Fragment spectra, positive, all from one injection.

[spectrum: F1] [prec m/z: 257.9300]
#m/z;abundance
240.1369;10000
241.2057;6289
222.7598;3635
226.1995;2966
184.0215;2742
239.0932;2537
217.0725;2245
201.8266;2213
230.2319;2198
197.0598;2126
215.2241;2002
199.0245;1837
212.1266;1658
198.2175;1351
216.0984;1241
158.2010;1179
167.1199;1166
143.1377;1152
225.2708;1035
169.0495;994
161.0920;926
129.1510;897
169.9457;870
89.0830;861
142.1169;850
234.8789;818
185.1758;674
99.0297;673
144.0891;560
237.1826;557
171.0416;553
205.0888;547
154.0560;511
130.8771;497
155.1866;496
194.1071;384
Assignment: Formula: undetermined. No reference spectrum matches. tR 690 s.

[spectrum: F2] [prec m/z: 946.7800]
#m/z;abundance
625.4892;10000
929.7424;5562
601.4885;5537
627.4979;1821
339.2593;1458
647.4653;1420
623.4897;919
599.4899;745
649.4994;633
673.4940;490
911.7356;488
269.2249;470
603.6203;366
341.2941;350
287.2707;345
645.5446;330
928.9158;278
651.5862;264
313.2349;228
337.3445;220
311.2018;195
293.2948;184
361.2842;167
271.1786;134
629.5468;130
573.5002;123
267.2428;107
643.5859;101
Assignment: Tentative composition C59H105NNaO6+. Another ion of the same compound would help confirm this. tR 1624 s.

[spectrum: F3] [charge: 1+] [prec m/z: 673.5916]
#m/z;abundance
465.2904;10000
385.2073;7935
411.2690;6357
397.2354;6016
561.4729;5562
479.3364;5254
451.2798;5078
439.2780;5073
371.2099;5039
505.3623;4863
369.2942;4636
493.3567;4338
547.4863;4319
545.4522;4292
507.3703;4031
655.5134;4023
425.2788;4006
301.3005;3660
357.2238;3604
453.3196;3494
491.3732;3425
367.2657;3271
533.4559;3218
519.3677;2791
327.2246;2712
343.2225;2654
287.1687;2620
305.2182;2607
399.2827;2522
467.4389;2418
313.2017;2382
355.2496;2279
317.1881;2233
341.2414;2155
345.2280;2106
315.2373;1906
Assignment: Ion formula C47H77O2+; adduct and structure open. Another ion of the same compound would help confirm this. Much of the strong signal is not assigned to this ion. tR 1683 s.

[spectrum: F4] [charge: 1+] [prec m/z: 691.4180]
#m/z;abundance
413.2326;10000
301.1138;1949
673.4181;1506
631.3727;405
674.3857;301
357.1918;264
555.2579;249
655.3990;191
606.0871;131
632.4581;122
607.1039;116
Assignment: Tentative composition C40H60NaO8+. tR 1934 s.
Peak assignments: 413.2326: C25H33O5+

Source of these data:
Organism: Homo sapiens
Instrument: LTQ Velos ETD
Study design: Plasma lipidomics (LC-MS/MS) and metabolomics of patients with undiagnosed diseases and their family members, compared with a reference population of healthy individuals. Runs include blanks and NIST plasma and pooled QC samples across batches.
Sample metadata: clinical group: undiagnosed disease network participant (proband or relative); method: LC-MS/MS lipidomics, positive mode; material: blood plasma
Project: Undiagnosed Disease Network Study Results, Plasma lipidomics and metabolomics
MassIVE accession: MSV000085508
